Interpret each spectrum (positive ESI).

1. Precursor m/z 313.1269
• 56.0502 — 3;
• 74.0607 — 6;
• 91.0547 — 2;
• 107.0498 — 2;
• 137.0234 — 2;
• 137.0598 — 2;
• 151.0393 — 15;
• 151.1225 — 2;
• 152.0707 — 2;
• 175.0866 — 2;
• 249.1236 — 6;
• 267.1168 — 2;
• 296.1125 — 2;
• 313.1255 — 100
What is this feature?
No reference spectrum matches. No confident formula. Fragments with one fitting formula: 151.0393 C8H7O3+, 107.0498 C7H7O+, 91.0547 C7H7+, 74.0607 C3H8NO+. Retention time: 3.1 min.

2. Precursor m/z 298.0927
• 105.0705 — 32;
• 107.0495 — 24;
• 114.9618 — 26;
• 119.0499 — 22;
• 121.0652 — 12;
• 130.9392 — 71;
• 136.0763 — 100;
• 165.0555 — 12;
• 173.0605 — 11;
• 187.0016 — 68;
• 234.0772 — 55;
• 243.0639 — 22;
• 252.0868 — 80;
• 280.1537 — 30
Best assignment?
[M+H]+ of C13H15NO7; a weak lead is O=C(O)CC(O)C(=O)NC(Cc1ccc(O)cc1)C(=O)O or something close to it. Retention time: 3.0 min.

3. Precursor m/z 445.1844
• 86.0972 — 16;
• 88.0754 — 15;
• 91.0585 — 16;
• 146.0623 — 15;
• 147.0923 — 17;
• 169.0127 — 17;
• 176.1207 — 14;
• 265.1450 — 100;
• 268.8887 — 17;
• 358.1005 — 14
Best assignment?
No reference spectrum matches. No confident formula. Fragments with one fitting formula: 147.0923 C9H11N2+, 86.0972 C5H12N+. Often a marker: 86.0972 (leucine or isoleucine immonium); isomers are possible. Retention time: 2.8 min.

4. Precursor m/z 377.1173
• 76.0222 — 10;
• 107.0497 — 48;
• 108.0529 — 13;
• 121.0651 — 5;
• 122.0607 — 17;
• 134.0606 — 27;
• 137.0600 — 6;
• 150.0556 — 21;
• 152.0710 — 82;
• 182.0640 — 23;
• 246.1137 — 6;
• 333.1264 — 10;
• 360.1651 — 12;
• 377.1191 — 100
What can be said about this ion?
Best ion formula, uncertain: C18H21N2O5S+. Retention time: 2.3 min.
Peaks: 76.0222 = C2H6NS+; 107.0497 = C7H7O+; 121.0651 = C8H9O+; 122.0607 = C7H8NO+; 134.0606 = C8H8NO+; 137.0600 = C8H9O2+; 150.0556 = C8H8NO2+; 152.0710 = C8H10NO2+; 182.0640 = C9H12NOS+; 246.1137 = C14H16NO3+; 377.1191 = C18H21N2O5S+ precursor

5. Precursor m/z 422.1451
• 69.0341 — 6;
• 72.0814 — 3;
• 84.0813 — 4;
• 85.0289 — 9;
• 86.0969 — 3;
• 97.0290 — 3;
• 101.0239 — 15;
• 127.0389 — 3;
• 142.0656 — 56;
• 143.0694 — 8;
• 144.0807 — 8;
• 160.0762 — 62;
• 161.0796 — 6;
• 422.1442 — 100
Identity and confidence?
Best ion formula, uncertain: C20H24NO9+. Retention time: 2.6 min.
Peaks: 69.0341 = C4H5O+; 72.0814 = C4H10N+; 84.0813 = C5H10N+; 85.0289 = C4H5O2+; 86.0969 = C5H12N+; 97.0290 = C5H5O2+; 101.0239 = C4H5O3+; 127.0389 = C6H7O3+; 142.0656 = C10H8N+; 144.0807 = C10H10N+; 160.0762 = C10H10NO+; 422.1442 = C20H24NO9+ precursor

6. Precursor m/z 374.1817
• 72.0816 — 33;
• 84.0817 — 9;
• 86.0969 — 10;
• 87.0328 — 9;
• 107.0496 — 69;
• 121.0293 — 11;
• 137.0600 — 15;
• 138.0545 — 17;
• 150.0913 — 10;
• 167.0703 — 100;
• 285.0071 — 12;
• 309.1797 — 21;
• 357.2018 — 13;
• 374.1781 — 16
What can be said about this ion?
Best ion formula, uncertain: C17H28NO8+. Retention time: 2.9 min.
Peaks: 72.0816 = C4H10N+; 84.0817 = C5H10N+; 86.0969 = C5H12N+; 107.0496 = C7H7O+; 121.0293 = C7H5O2+; 137.0600 = C8H9O2+; 150.0913 = C9H12NO+; 167.0703 = C9H11O3+

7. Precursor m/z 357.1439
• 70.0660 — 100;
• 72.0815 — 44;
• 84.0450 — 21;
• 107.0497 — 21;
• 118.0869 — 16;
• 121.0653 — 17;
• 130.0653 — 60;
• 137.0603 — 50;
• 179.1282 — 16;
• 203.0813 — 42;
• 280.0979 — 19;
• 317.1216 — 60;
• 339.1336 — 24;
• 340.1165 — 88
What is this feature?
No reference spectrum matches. No confident formula. Neutral losses: H2O to 339.1336. Fragments with one fitting formula: 137.0603 C8H9O2+, 130.0653 C9H8N+, 121.0653 C8H9O+, 118.0869 C5H12NO2+, 107.0497 C7H7O+, 84.0450 C4H6NO+, 72.0815 C4H10N+. Often a marker: 130.0653 (indole methylene), 84.0450 (glutamate or glutamine fragment); isomers are possible. Retention time: 2.6 min.

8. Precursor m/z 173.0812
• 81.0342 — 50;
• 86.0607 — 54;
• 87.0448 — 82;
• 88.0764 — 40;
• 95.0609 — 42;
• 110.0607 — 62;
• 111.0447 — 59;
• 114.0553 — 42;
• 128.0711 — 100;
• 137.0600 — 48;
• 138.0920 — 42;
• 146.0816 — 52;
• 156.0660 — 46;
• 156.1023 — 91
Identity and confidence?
Possibly a dimer of the ion at 87.0448. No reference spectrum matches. No confident formula. Neutral losses: 2 H2O to 137.0600. Fragments with one fitting formula: 138.0920 C8H12NO+, 128.0711 C6H10NO2+, 114.0553 C5H8NO2+, 111.0447 C6H7O2+, 110.0607 C6H8NO+, 95.0609 C5H7N2+, 87.0448 C4H7O2+, 81.0342 C5H5O+. Retention time: 3.1 min.

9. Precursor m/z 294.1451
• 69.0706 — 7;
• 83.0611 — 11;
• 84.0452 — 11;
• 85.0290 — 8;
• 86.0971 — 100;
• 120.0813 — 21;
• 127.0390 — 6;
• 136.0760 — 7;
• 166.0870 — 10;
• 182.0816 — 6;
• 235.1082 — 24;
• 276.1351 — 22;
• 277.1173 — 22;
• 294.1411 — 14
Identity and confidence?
Best ion formula, uncertain: C14H20N3O4+. The call may need more than this one scan. Retention time: 2.4 min.
Structure candidates for C14H19N3O4 [M+H]+, most likely first: Phe-Gln, NC(=O)CCC(NC(=O)C(N)Cc1ccccc1)C(=O)O 0.48; not listed 0.52
Peaks: 69.0706 = C5H9+; 83.0611 = C4H7N2+; 84.0452 = C4H6NO+; 85.0290 = C4H5O2+; 86.0971 = C5H12N+; 120.0813 = C8H10N+; 127.0390 = C6H7O3+; 136.0760 = C8H10NO+; 166.0870 = C9H12NO2+; 182.0816 = C9H12NO3+; 235.1082 = C12H15N2O3+ (C2H5NO lost); 276.1351 = C14H18N3O3+ (H2O lost)

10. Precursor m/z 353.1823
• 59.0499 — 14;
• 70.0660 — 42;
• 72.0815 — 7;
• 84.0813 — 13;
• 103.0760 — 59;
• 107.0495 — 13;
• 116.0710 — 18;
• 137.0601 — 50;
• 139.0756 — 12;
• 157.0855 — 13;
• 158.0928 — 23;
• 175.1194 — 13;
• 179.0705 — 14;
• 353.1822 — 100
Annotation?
Best ion formula, uncertain: C16H25N4O5+. This ion alone may not settle the call. Retention time: 2.4 min.
Peaks: 59.0499 = C3H7O+; 70.0660 = C4H8N+; 72.0815 = C4H10N+; 84.0813 = C5H10N+; 103.0760 = C5H11O2+; 107.0495 = C7H7O+; 116.0710 = C5H10NO2+; 137.0601 = C8H9O2+; 139.0756 = C8H11O2+; 158.0928 = C6H12N3O2+; 175.1194 = C6H15N4O2+; 179.0705 = C10H11O3+; 353.1822 = C16H25N4O5+ precursor

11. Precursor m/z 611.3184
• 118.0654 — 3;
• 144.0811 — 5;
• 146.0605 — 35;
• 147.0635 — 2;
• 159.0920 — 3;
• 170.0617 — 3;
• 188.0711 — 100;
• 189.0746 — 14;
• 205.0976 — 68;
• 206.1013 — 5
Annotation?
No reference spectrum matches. No confident formula. Fragments with one fitting formula: 146.0605 C9H8NO+, 144.0811 C10H10N+. Retention time: 2.7 min.

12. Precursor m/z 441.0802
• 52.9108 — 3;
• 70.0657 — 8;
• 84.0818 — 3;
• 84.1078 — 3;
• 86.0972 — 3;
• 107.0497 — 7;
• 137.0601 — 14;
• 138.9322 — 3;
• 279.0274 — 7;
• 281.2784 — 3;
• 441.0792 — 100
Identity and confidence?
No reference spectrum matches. No confident formula. Neutral losses: C6H10O5 to 279.0274. Fragments with one fitting formula: 107.0497 C7H7O+, 86.0972 C5H12N+, 70.0657 C4H8N+. Often a marker: 86.0972 (leucine or isoleucine immonium), 70.0657 (proline immonium); isomers are possible. Retention time: 3.0 min.

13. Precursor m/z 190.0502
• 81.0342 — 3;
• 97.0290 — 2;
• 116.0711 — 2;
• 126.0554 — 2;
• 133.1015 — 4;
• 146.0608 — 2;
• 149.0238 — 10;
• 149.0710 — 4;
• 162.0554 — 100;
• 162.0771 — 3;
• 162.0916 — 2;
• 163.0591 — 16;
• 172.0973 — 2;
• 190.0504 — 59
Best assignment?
C10H8NO3+; most likely C10H7NO3 as [M+H]+. No structure assigned. Retention time: 2.9 min.
Structure candidates for C10H7NO3 [M+H]+, most likely first: Kynurenic acid, O=C(O)c1cc(=O)c2ccccc2[nH]1 0.34; not listed 0.66
Peaks: 149.0238 = C8H5O3+ (C2H3N lost); 162.0554 = C9H8NO2+ (CO lost); 190.0504 = C10H8NO3+ precursor

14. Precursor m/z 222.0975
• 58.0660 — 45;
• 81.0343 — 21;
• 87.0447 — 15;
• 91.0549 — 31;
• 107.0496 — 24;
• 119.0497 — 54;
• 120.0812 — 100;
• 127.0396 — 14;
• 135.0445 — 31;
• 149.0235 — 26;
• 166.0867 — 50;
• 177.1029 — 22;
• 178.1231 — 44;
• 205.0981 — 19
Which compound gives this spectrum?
Best ion formula, uncertain: C8H16NO6+. Retention time: 2.5 min.

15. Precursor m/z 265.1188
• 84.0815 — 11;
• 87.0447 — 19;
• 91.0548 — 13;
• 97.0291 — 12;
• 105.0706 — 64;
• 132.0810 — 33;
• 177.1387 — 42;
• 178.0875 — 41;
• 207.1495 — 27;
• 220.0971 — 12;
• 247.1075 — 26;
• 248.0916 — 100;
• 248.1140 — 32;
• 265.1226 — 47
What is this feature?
C13H17N2O4+; most likely C13H16N2O4 as [M+H]+. No structure assigned. Retention time: 3.1 min.
Peaks: 84.0815 = C5H10N+; 87.0447 = C4H7O2+; 91.0548 = C7H7+; 97.0291 = C5H5O2+; 105.0706 = C8H9+; 132.0810 = C9H10N+; 177.1387 = C11H17N2+ (C2O4 lost); 178.0875 = C10H12NO2+ (C3H5NO2 lost); 220.0971 = C12H14NO3+ (CH3NO lost); 265.1226 = C13H17N2O4+ precursor

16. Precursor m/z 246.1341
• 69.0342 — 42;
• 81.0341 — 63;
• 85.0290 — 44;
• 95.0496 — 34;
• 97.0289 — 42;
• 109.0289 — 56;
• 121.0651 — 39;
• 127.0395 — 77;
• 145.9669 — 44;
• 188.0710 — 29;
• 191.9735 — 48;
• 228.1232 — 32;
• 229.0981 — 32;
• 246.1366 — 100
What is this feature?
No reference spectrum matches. No confident formula. Neutral losses: H2O to 228.1232. Fragments with one fitting formula: 127.0395 C6H7O3+, 97.0289 C5H5O2+, 95.0496 C6H7O+, 85.0290 C4H5O2+, 81.0341 C5H5O+, 69.0342 C4H5O+. Retention time: 2.8 min.

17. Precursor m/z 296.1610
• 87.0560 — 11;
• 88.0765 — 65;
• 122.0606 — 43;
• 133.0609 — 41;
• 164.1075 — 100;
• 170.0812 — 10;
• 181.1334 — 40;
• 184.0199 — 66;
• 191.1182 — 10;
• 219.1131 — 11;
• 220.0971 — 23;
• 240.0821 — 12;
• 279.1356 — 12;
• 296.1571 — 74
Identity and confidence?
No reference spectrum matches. No confident formula. Neutral losses: NH3 to 279.1356. Fragments with one fitting formula: 164.1075 C10H14NO+, 122.0606 C7H8NO+, 88.0765 C4H10NO+, 87.0560 C3H7N2O+. Retention time: 2.9 min.

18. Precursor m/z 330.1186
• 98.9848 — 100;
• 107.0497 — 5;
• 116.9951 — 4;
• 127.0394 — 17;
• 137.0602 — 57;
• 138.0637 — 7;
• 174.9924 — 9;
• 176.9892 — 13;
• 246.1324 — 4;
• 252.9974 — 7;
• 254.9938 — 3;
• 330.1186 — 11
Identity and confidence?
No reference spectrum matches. No confident formula. Neutral losses: C8H13NO5 to 127.0394. Fragments with one fitting formula: 127.0394 C6H7O3+. Retention time: 2.4 min.

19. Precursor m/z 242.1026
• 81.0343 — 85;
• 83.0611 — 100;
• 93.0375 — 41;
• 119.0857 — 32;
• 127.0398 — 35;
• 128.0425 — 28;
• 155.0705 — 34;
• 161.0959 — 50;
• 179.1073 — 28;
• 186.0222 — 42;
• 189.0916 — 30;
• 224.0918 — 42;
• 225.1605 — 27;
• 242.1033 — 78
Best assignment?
Best ion formula, uncertain: C11H16NO5+. Retention time: 2.4 min.
Peaks: 81.0343 = C5H5O+; 119.0857 = C9H11+; 127.0398 = C6H7O3+; 155.0705 = C8H11O3+ (C3H5NO2 lost); 242.1033 = C11H16NO5+ precursor

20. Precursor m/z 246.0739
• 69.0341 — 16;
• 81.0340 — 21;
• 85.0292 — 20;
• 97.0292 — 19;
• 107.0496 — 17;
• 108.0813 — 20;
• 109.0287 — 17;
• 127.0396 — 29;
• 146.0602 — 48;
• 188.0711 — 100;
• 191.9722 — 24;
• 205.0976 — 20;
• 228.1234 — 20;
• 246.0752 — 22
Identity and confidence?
Best ion formula, uncertain: C11H13NNaO4+. This ion alone may not settle the call. Retention time: 2.7 min.
Peaks: 69.0341 = C4H5O+; 81.0340 = C5H5O+; 85.0292 = C4H5O2+; 97.0292 = C5H5O2+; 107.0496 = C7H7O+; 108.0813 = C7H10N+; 109.0287 = C6H5O2+; 127.0396 = C6H7O3+; 146.0602 = C9H8NO+; 188.0711 = C11H10NO2+ (H3NaO2 lost); 246.0752 = C11H13NNaO4+ precursor

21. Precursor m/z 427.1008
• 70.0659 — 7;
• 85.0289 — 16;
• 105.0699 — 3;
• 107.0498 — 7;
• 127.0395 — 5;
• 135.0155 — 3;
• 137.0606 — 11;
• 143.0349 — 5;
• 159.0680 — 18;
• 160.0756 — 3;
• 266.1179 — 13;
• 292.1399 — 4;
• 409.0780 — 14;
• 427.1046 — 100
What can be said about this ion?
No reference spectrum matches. No confident formula. Fragments with one fitting formula: 143.0349 C6H7O4+, 137.0606 C8H9O2+, 127.0395 C6H7O3+, 107.0498 C7H7O+, 85.0289 C4H5O2+, 70.0659 C4H8N+. Often a marker: 70.0659 (proline immonium); isomers are possible. Retention time: 2.5 min.

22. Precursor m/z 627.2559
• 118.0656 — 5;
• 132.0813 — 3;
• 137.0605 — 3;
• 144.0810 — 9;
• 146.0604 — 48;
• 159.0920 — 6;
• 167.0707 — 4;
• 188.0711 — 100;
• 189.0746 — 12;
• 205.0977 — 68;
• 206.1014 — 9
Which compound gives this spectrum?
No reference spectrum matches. No confident formula. Fragments with one fitting formula: 159.0920 C10H11N2+, 146.0604 C9H8NO+, 144.0810 C10H10N+, 118.0656 C8H8N+. Retention time: 2.6 min.

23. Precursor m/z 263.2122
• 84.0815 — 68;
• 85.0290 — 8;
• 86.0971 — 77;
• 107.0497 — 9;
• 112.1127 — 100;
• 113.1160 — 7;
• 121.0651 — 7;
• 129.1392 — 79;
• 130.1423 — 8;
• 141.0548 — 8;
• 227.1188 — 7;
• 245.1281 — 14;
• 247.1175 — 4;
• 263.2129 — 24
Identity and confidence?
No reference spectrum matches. Formula candidates: C16H27N2O+, score 0.74. If C16H27N2O+: fragment formulas: 129.1392 C7H17N2+, 121.0651 C8H9O+, 112.1127 C7H14N+, 107.0497 C7H7O+, 86.0971 C5H12N+, 84.0815 C5H10N+. Retention time: 3.0 min.

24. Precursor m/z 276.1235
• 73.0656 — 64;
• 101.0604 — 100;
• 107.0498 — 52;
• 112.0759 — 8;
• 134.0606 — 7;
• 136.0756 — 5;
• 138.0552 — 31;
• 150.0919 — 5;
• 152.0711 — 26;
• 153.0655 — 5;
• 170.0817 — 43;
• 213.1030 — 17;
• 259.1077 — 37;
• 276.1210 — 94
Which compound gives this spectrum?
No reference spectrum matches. No confident formula. Fragments with one fitting formula: 170.0817 C8H12NO3+, 152.0711 C8H10NO2+, 138.0552 C7H8NO2+, 112.0759 C6H10NO+, 107.0498 C7H7O+, 101.0604 C5H9O2+. Retention time: 3.0 min.

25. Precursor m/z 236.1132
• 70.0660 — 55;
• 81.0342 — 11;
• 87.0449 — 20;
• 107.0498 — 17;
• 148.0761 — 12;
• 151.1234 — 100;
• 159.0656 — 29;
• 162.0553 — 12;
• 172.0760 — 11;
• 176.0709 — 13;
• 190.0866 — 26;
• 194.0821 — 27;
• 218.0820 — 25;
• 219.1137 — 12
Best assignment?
Best ion formula, uncertain: C9H18NO6+. Retention time: 3.2 min.

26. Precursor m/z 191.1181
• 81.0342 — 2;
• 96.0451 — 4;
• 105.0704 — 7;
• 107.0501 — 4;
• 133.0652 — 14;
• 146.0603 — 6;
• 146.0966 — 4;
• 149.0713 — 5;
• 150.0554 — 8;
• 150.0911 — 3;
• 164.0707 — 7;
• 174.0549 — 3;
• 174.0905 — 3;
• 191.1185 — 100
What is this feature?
Best ion formula, uncertain: C11H15N2O+. Retention time: 2.4 min.
Peaks: 81.0342 = C5H5O+; 96.0451 = C5H6NO+ (C6H9N lost); 105.0704 = C8H9+ (C3H6N2O lost); 107.0501 = C7H7O+ (C4H8N2 lost); 133.0652 = C9H9O+ (C2H6N2 lost); 146.0603 = C9H8NO+ (C2H7N lost); 146.0966 = C10H12N+ (CH3NO lost); 149.0713 = C8H9N2O+ (C3H6 lost); 150.0911 = C9H12NO+ (C2H3N lost); 191.1185 = C11H15N2O+ precursor

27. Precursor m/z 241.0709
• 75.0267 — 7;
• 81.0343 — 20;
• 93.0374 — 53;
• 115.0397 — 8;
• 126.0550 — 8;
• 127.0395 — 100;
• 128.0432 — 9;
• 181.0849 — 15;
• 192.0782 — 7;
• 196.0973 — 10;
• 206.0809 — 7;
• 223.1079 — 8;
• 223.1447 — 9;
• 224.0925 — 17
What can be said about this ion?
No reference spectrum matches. No confident formula. Fragments with one fitting formula: 127.0395 C6H7O3+, 115.0397 C5H7O3+, 81.0343 C5H5O+. Retention time: 2.5 min.

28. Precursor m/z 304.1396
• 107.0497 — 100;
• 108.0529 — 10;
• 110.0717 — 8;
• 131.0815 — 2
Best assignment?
C13H22NO7+; most likely C13H18O7 as [M+NH4]+. No structure assigned. Retention time: 2.8 min.
Structure candidates for C13H18O7 [M+NH4]+, most likely first: Salicin, OCc1ccccc1OC1OC(CO)C(O)C(O)C1O 0.20; Gastrodin, OCc1ccc(OC2OC(CO)C(O)C(O)C2O)cc1 0.06; 2-hydroxybenzyl beta-d-glucopyranoside, OCC1OC(OCc2ccccc2O)C(O)C(O)C1O 0.05; not listed 0.69
Peaks: 107.0497 = C7H7O+

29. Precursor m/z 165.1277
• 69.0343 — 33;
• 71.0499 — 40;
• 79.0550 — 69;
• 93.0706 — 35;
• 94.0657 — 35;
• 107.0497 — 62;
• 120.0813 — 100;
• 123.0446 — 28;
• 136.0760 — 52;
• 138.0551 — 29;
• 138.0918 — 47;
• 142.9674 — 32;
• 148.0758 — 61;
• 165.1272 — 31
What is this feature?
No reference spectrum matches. No confident formula. Fragments with one fitting formula: 120.0813 C8H10N+, 107.0497 C7H7O+, 94.0657 C6H8N+, 93.0706 C7H9+, 79.0550 C6H7+, 71.0499 C4H7O+, 69.0343 C4H5O+. Often a marker: 120.0813 (phenylalanine immonium); isomers are possible. Retention time: 2.4 min.

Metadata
Organism or sample type: Cyrtopodium glutiniferum
Acquired on: Q Exactive Plus
Study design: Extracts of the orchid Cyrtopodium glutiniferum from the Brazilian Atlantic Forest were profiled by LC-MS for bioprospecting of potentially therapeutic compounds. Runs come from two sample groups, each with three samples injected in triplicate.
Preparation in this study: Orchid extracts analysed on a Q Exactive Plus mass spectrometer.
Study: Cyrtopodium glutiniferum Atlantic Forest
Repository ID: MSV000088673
